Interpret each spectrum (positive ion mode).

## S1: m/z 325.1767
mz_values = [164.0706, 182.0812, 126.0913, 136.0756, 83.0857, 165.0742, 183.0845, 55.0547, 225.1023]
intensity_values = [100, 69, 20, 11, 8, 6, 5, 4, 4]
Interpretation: Tentative composition C16H25N2O5+. The call may need more than this one scan. Eluted at 2.3 min.
Assigned peaks: 55.0547 C4H7+; 83.0857 C6H11+; 126.0913 C7H12NO+; 136.0756 C8H10NO+; 164.0706 C9H10NO2+; 182.0812 C9H12NO3+

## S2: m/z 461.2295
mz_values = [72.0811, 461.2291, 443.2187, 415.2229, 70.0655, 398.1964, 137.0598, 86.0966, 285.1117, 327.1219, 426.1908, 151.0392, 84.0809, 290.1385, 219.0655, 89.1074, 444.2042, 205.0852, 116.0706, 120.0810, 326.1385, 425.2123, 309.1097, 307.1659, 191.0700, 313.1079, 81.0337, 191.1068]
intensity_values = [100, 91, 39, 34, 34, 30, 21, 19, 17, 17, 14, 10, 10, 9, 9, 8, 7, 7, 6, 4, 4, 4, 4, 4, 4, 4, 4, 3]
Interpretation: Likely formula C24H32N2O7 ([M+H]+, ion C24H33N2O7+). Eluted at 2.4 min.
Assigned peaks: 70.0655 C4H8N+; 72.0811 C4H10N+; 84.0809 C5H10N+; 86.0966 C5H12N+; 89.1074 C4H13N2+; 116.0706 C5H10NO2+; 120.0810 C8H10N+; 137.0598 C8H9O2+; 151.0392 C8H7O3+; 205.0852 C12H13O3+; 219.0655 C12H11O4+; 285.1117 C17H17O4+; 290.1385 C16H20NO4+; 326.1385 C19H20NO4+; 327.1219 C19H19O5+; 398.1964 C23H28NO5+; 415.2229 C23H31N2O5+; 426.1908 C24H28NO6+; 443.2187 C24H31N2O6+; 444.2042 C24H30NO7+; 461.2291 precursor

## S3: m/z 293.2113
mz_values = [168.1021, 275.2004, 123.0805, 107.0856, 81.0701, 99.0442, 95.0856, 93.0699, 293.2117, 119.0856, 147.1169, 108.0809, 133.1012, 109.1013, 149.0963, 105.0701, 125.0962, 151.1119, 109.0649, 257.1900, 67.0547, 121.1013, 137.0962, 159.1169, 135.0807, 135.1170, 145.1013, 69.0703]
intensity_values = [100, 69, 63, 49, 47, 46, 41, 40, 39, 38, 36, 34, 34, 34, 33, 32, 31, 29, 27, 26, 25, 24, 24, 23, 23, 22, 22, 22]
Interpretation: Neutral losses: H2O to 275.2004, 2 H2O to 257.1900. Low-mass fragments fit 159.1169 C12H15+, 147.1169 C11H15+, 145.1013 C11H13+, 135.1170 C10H15+, 133.1012 C10H13+, 119.0856 C9H11+, 109.1013 C8H13+, 107.0856 C8H11+, 105.0701 C8H9+, 95.0856 C7H11+, 93.0699 C7H9+, 81.0701 C6H9+, 69.0703 C5H9+, 67.0547 C5H7+. No confident formula. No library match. Eluted at 3.0 min.

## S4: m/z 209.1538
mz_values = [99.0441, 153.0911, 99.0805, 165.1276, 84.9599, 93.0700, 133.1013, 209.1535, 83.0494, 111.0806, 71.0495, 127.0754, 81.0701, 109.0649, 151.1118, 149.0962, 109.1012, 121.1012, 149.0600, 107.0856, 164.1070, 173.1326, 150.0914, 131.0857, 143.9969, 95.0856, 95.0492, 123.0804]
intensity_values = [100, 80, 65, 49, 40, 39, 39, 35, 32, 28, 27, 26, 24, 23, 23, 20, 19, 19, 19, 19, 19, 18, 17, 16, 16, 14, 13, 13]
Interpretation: Likely formula C13H20O2 ([M+H]+, ion C13H21O2+). Eluted at 3.1 min.
Assigned peaks: 71.0495 C4H7O+; 81.0701 C6H9+; 83.0494 C5H7O+; 93.0700 C7H9+; 95.0492 C6H7O+; 95.0856 C7H11+; 99.0441 C5H7O2+; 99.0805 C6H11O+; 107.0856 C8H11+; 109.0649 C7H9O+; 109.1012 C8H13+; 111.0806 C7H11O+; 123.0804 C8H11O+; 127.0754 C7H11O2+; 131.0857 C10H11+; 133.1013 C10H13+; 149.0962 C10H13O+; 151.1118 C10H15O+; 153.0911 C9H13O2+; 165.1276 C11H17O+; 173.1326 C13H17+; 209.1535 precursor

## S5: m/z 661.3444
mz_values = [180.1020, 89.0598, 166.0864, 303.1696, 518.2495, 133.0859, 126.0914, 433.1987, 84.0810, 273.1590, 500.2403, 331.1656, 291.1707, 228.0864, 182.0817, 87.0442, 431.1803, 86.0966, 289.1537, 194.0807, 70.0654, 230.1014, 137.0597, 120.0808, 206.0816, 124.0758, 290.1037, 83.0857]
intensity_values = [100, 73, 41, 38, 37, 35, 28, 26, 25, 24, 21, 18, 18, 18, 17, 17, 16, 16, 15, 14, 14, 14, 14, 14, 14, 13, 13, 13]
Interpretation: Tentative composition C33H49N4O10+. A better scan would help confirm this. Eluted at 3.2 min.
Assigned peaks: 70.0654 C4H8N+; 83.0857 C6H11+; 84.0810 C5H10N+; 86.0966 C5H12N+; 87.0442 C4H7O2+; 89.0598 C4H9O2+; 120.0808 C8H10N+; 124.0758 C7H10NO+; 126.0914 C7H12NO+; 133.0859 C6H13O3+; 137.0597 C8H9O2+; 166.0864 C9H12NO2+; 180.1020 C10H14NO2+; 182.0817 C9H12NO3+; 194.0807 C10H12NO3+; 206.0816 C11H12NO3+; 228.0864 C10H14NO5+; 230.1014 C10H16NO5+; 273.1590 C16H21N2O2+; 289.1537 C16H21N2O3+; 290.1037 C15H16NO5+; 291.1707 C16H23N2O3+; 303.1696 C17H23N2O3+; 331.1656 C18H23N2O4+; 433.1987 C22H29N2O7+; 518.2495 C26H36N3O8+

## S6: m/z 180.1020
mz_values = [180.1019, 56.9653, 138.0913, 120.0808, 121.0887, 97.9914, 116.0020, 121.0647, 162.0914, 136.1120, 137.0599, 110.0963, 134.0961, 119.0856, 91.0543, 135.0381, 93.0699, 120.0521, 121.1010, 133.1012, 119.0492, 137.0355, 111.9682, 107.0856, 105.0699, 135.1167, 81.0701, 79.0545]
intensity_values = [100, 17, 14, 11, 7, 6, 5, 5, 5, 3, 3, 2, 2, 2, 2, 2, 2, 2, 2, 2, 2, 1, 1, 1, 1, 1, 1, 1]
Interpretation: Ion formula C10H14NO2+; adduct and structure open. Possibly formed in the source. Eluted at 3.2 min.
Assigned peaks: 79.0545 C6H7+; 81.0701 C6H9+; 91.0543 C7H7+; 93.0699 C7H9+; 105.0699 C8H9+; 107.0856 C8H11+; 110.0963 C7H12N+; 119.0492 C8H7O+; 119.0856 C9H11+; 120.0808 C8H10N+; 121.0647 C8H9O+; 134.0961 C9H12N+; 136.1120 C9H14N+; 137.0599 C8H9O2+; 138.0913 C8H12NO+; 162.0914 C10H12NO+; 180.1019 precursor

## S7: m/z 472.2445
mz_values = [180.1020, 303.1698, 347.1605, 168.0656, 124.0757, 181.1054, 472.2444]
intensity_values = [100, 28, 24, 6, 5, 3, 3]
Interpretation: Likely formula C25H33N3O6 ([M+H]+, ion C25H34N3O6+). A better scan would help confirm this. Eluted at 3.2 min.
Assigned peaks: 124.0757 C7H10NO+; 168.0656 C8H10NO3+; 180.1020 C10H14NO2+; 303.1698 C17H23N2O3+; 347.1605 C18H23N2O5+; 472.2444 precursor

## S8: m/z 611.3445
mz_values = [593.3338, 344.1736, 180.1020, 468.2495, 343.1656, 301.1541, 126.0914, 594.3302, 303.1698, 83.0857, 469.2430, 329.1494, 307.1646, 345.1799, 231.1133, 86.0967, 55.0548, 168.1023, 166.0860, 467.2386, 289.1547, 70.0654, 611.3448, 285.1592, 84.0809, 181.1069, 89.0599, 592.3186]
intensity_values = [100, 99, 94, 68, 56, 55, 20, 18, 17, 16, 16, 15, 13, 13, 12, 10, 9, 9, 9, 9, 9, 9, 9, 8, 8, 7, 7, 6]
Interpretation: Tentative composition C33H47N4O7+. Eluted at 3.2 min.
Assigned peaks: 55.0548 C4H7+; 70.0654 C4H8N+; 83.0857 C6H11+; 84.0809 C5H10N+; 86.0967 C5H12N+; 126.0914 C7H12NO+; 166.0860 C9H12NO2+; 168.1023 C9H14NO2+; 180.1020 C10H14NO2+; 231.1133 C13H15N2O2+; 285.1592 C17H21N2O2+; 289.1547 C16H21N2O3+; 301.1541 C17H21N2O3+; 303.1698 C17H23N2O3+; 307.1646 C16H23N2O4+; 329.1494 C18H21N2O4+; 343.1656 C19H23N2O4+; 468.2495 C26H34N3O5+; 469.2430 C25H33N4O5+; 593.3338 C33H45N4O6+; 611.3448 precursor

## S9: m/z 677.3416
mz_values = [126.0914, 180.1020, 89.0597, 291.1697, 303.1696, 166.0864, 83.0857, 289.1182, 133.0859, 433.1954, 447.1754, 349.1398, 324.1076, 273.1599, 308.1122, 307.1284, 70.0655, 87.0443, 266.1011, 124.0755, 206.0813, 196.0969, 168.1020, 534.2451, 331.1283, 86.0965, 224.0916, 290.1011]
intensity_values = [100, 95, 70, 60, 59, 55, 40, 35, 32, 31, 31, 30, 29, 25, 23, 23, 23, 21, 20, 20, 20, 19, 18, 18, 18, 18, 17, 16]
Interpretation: Low-mass fragments fit 89.0597 C4H9O2+, 87.0443 C4H7O2+, 86.0965 C5H12N+, 83.0857 C6H11+, 70.0655 C4H8N+. No confident formula. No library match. Eluted at 3.2 min.

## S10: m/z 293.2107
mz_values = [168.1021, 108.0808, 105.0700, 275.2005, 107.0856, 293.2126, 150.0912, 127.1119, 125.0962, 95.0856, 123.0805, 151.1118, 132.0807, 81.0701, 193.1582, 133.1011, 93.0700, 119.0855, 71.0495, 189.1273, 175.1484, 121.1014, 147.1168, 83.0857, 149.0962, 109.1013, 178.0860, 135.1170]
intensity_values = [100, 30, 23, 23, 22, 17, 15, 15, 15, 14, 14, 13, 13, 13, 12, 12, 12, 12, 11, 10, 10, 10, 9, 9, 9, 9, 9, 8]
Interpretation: Likely formula C18H28O3 ([M+H]+, ion C18H29O3+). Eluted at 3.3 min.
Assigned peaks: 71.0495 C4H7O+; 81.0701 C6H9+; 83.0857 C6H11+; 93.0700 C7H9+; 95.0856 C7H11+; 105.0700 C8H9+; 107.0856 C8H11+; 109.1013 C8H13+; 119.0855 C9H11+; 123.0805 C8H11O+; 125.0962 C8H13O+; 127.1119 C8H15O+; 133.1011 C10H13+; 135.1170 C10H15+; 147.1168 C11H15+; 149.0962 C10H13O+; 151.1118 C10H15O+; 175.1484 C13H19+; 189.1273 C13H17O+; 193.1582 C13H21O+; 275.2005 C18H27O2+; 293.2126 precursor

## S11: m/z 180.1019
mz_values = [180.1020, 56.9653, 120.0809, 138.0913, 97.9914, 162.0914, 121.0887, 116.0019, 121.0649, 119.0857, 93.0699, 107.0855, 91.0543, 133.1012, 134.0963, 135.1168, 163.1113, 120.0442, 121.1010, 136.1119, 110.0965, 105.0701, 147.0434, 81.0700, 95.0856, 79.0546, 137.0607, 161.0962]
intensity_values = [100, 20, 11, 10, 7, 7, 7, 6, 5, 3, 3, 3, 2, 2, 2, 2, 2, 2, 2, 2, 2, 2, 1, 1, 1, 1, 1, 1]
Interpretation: Ion formula C10H14NO2+; adduct and structure open. Eluted at 3.4 min.
Assigned peaks: 79.0546 C6H7+; 81.0700 C6H9+; 91.0543 C7H7+; 93.0699 C7H9+; 95.0856 C7H11+; 105.0701 C8H9+; 107.0855 C8H11+; 110.0965 C7H12N+; 119.0857 C9H11+; 120.0442 C7H6NO+; 120.0809 C8H10N+; 121.0649 C8H9O+; 134.0963 C9H12N+; 136.1119 C9H14N+; 137.0607 C8H9O2+; 138.0913 C8H12NO+; 162.0914 C10H12NO+; 180.1020 precursor

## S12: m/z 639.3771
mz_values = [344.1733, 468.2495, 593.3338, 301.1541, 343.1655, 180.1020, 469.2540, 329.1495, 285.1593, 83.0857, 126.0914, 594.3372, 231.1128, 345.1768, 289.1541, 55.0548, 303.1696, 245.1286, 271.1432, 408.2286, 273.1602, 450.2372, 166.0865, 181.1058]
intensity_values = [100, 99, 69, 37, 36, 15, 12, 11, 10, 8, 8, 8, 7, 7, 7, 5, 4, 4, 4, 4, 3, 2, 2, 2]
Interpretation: Tentative composition C35H51N4O7+. Likely class: Tetrapyrroles and derivatives. Eluted at 3.4 min.
Assigned peaks: 55.0548 C4H7+; 83.0857 C6H11+; 126.0914 C7H12NO+; 180.1020 C10H14NO2+; 231.1128 C13H15N2O2+; 285.1593 C17H21N2O2+; 289.1541 C16H21N2O3+; 301.1541 C17H21N2O3+; 329.1495 C18H21N2O4+; 343.1655 C19H23N2O4+; 468.2495 C26H34N3O5+; 593.3338 C33H45N4O6+

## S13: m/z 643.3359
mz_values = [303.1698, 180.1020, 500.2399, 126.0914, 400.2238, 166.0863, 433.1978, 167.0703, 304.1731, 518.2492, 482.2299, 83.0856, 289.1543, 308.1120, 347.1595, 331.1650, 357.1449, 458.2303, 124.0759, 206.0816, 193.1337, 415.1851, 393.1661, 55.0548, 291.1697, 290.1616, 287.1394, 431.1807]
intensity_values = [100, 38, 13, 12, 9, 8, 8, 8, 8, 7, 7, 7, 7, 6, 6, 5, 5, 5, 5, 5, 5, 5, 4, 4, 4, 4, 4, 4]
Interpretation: Likely formula C33H46N4O9 ([M+H]+, ion C33H47N4O9+). Eluted at 3.4 min.
Assigned peaks: 55.0548 C4H7+; 83.0856 C6H11+; 124.0759 C7H10NO+; 126.0914 C7H12NO+; 166.0863 C9H12NO2+; 167.0703 C9H11O3+; 180.1020 C10H14NO2+; 193.1337 C11H17N2O+; 206.0816 C11H12NO3+; 289.1543 C16H21N2O3+; 291.1697 C16H23N2O3+; 303.1698 C17H23N2O3+; 308.1120 C15H18NO6+; 331.1650 C18H23N2O4+; 347.1595 C18H23N2O5+; 357.1449 C19H21N2O5+; 393.1661 C19H25N2O7+; 400.2238 C22H30N3O4+; 433.1978 C22H29N2O7+; 458.2303 C24H32N3O6+; 518.2492 C26H36N3O8+

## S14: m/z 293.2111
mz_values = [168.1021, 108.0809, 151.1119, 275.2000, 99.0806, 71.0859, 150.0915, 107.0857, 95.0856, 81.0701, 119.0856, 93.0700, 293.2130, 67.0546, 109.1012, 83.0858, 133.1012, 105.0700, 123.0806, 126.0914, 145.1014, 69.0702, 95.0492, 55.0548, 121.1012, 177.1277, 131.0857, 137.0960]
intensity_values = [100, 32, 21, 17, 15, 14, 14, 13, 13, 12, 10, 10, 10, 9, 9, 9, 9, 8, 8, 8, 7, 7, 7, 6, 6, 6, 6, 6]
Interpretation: Ion formula C18H29O3+; adduct and structure open. Some main peaks are unassigned, so the spectrum may be mixed. Eluted at 3.5 min.

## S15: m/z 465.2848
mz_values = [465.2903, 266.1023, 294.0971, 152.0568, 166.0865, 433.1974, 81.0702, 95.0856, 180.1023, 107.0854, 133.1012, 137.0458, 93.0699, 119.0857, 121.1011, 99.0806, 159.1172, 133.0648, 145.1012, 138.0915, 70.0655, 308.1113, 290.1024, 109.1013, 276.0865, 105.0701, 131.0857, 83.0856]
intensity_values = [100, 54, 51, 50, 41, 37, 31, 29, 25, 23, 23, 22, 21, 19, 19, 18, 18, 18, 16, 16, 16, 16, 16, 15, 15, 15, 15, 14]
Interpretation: Low-mass fragments fit 159.1172 C12H15+, 145.1012 C11H13+, 133.1012 C10H13+, 131.0857 C10H11+, 119.0857 C9H11+, 109.1013 C8H13+, 107.0854 C8H11+, 105.0701 C8H9+, 95.0856 C7H11+, 93.0699 C7H9+, 83.0856 C6H11+, 81.0702 C6H9+, 70.0655 C4H8N+. No confident formula. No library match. Eluted at 3.6 min.

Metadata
Sample origin: Homo sapiens
Instrument: Q Exactive
Extract: ethanol-water (9:1)
Clinical group: healthy
Method: C18 positive ESI, Q Exactive
Material: feces
Dataset: Amerindians UrbanizationGradient
Accession: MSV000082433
